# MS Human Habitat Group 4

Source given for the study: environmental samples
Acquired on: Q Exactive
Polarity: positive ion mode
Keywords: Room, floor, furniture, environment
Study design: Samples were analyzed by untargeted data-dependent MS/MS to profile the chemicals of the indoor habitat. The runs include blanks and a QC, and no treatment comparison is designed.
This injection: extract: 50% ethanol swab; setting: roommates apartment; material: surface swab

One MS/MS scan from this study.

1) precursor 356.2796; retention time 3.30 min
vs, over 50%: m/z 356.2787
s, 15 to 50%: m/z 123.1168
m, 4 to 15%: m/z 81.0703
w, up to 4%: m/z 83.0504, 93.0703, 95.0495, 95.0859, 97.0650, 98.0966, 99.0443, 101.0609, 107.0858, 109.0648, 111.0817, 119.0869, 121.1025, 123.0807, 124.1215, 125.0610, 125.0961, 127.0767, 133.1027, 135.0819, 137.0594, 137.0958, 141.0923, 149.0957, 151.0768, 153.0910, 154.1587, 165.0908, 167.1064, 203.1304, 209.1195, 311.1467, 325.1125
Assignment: Best ion formula, uncertain: C20H38NO4+.
